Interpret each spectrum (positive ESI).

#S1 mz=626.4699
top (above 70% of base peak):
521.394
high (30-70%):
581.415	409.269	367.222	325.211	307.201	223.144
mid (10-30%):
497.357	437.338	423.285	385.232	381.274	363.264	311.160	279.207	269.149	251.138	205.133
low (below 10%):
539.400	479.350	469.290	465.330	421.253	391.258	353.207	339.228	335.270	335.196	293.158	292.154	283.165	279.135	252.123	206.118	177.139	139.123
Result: Neutral losses: C2H7N to 581.415. Small ions: 139.123 C8H15N2+. Formula: undetermined. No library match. Eluted at 7.2 min.

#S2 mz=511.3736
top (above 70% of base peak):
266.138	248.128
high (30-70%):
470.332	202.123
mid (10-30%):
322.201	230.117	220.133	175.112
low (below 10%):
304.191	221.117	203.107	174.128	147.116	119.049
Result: Small ions: 174.128 C12H16N+. Tentative formulas, best first: C28H51N2O6+ 0.30. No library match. Eluted at 7.3 min.

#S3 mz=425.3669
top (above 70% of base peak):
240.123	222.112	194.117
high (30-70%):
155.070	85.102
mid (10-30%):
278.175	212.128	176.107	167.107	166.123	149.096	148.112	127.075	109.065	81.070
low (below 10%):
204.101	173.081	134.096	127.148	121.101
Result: Small ions: 148.112 C10H14N+, 134.096 C9H12N+, 121.101 C9H13+, 85.102 C6H13+, 81.070 C6H9+. Formula: undetermined. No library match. Eluted at 7.3 min.

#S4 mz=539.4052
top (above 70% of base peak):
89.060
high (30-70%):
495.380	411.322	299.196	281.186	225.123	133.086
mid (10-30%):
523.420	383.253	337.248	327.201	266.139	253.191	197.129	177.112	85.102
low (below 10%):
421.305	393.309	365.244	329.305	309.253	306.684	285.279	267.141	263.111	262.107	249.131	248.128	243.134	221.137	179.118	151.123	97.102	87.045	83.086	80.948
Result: Small ions: 151.123 C9H15N2+, 89.060 C4H9O2+, 85.102 C6H13+. Often a marker: 89.060 (polyethylene glycol unit); isomers are possible. Tentative formulas, best first: C30H55N2O6+ 0.43. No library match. Eluted at 7.3 min.

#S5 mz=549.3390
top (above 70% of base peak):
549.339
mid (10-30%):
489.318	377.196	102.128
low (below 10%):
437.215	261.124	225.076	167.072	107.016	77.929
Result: Neutral losses: C2H4O2 to 489.318. Small ions: 102.128 C6H16N+. Formula: undetermined. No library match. Eluted at 7.3 min.

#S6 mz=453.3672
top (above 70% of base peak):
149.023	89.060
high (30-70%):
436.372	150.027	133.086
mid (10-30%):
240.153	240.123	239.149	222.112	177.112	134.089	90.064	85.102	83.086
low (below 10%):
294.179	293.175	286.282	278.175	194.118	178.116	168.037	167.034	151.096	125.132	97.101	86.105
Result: Small ions: 125.132 C9H17+, 89.060 C4H9O2+, 85.102 C6H13+, 83.086 C6H11+. Often a marker: 89.060 (polyethylene glycol unit); isomers are possible. Formula: undetermined. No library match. Eluted at 7.3 min.

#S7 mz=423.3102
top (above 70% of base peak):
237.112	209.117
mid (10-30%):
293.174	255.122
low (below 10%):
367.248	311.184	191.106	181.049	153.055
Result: Ion C25H43O5+, likely [M+H]+ of C25H42O5; structure open. Estimated probability 0.86. Eluted at 7.3 min.
Peak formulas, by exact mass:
  153.055 C8H9O3+
  181.049 C9H9O4+
  191.106 C12H15O2+
  209.117 C12H17O3+
  237.112 C13H17O4+
  255.122 C13H19O5+
  293.174 C17H25O4+
  311.184 C17H27O5+
  367.248 C21H35O5+ loss of C4H8

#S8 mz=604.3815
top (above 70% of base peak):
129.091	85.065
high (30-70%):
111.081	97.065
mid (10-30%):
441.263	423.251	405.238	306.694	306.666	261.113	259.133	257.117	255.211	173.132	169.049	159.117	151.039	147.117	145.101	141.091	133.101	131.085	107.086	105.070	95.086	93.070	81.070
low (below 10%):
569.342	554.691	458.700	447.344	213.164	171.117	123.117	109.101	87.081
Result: [M+NH4]+ of C34H50O8; best candidate, uncertain: Tetronomycin, C=C1OC(=O)C(C(=O)C(C)C2C(C)CCCC2C=C(CO)C2OC(C=CCC3CCC(C(C)OC)O3)CCC2C)=C1O. Estimated probability 0.63. Eluted at 7.4 min.
Peak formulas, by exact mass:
  81.070 C6H9+
  85.065 C5H9O+
  87.081 C5H11O+
  93.070 C7H9+
  95.086 C7H11+
  97.065 C6H9O+
  105.070 C8H9+
  107.086 C8H11+
  109.101 C8H13+
  111.081 C7H11O+
  123.117 C9H15+
  129.091 C7H13O2+
  131.085 C10H11+
  133.101 C10H13+
  141.091 C8H13O2+
  145.101 C11H13+
  147.117 C11H15+
  151.039 C8H7O3+
  159.117 C12H15+
  169.049 C8H9O4+
  171.117 C13H15+
  173.132 C13H17+
  213.164 C16H21+
  255.211 C19H27+
  257.117 C16H17O3+
  259.133 C16H19O3+
  261.113 C15H17O4+
  441.263 C27H37O5+
  447.344 C28H47O4+
Ranked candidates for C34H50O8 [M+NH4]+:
  Tetronomycin, C=C1OC(=O)C(C(=O)C(C)C2C(C)CCCC2C=C(CO)C2OC(C=CCC3CCC(C(C)OC)O3)CCC2C)=C1O 63%
  other 37%

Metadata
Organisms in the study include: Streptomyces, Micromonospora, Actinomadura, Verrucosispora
Mass spectrometer: Q Exactive
Medium: medium A1
Extract: ethyl acetate
Time: 7 days
Method: Q Exactive, C18, positive mode
Material: bacterial culture crude extract
Strain: PTE-085
Dataset: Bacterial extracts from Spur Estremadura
